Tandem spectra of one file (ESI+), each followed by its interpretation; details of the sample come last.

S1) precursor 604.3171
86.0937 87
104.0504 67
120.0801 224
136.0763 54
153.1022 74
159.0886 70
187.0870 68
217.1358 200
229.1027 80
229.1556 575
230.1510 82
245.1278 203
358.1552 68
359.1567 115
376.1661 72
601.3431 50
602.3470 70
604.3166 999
Small ions: 153.1022 C8H13N2O+, 120.0801 C8H10N+. Possible markers: 120.0801 (phenylalanine immonium). It comes off at 231 s.

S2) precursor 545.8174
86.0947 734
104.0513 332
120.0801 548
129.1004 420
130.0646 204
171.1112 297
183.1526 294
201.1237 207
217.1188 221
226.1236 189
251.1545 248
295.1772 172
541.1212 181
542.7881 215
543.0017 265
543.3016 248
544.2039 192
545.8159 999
Small ions: 130.0646 C9H8N+, 120.0801 C8H10N+. Possible markers: 130.0646 (indole methylene), 120.0801 (phenylalanine immonium). It comes off at 237 s.

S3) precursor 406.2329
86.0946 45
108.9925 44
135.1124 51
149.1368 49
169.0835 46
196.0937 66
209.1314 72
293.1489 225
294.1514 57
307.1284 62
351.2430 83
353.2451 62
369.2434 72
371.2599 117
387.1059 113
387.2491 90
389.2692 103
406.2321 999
Tentative composition C19H33N3NaO5+. This ion alone may not settle the call. It comes off at 243 s.

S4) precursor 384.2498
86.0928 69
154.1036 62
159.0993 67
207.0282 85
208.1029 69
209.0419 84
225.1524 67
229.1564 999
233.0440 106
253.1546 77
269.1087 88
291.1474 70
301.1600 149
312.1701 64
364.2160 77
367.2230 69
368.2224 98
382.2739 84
Tentative composition C19H34N3O5+. It comes off at 243 s.

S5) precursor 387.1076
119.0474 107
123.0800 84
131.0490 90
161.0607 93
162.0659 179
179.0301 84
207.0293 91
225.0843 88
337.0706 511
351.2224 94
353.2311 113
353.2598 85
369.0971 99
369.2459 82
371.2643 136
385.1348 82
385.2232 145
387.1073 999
Small ions: 123.0800 C8H11O+. It comes off at 250 s.

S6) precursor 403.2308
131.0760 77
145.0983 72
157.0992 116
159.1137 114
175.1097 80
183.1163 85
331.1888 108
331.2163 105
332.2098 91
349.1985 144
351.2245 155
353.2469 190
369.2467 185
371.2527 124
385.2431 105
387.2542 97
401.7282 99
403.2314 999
Tentative composition C24H35O3S+. A better scan would help confirm this. It comes off at 255 s.

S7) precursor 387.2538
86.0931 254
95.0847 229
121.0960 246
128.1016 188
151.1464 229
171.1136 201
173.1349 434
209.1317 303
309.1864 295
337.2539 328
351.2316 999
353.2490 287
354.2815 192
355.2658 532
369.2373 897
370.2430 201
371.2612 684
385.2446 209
Tentative composition C24H35O4+. Some main peaks are unassigned, so the spectrum may be mixed. It comes off at 268 s.

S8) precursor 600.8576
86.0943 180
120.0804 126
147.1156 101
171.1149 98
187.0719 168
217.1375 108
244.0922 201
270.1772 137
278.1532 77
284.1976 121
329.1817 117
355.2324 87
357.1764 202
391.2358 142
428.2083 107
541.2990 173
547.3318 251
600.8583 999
Small ions: 120.0804 C8H10N+. Possible markers: 120.0804 (phenylalanine immonium). It comes off at 273 s.

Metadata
Organism or sample type: Mus musculus
MS platform: maXis
Study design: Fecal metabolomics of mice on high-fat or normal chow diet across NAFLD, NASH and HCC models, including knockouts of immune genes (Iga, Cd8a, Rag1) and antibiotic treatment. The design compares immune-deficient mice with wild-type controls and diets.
Genotype: Iga knockout
Extract: ethanol-water (9:1)
Treatment: high-fat diet
Time: 11 months
Strain: C57Bl/6
Health: NASH, HCC, no IgA
Antibiotics: none
Material: feces
Method: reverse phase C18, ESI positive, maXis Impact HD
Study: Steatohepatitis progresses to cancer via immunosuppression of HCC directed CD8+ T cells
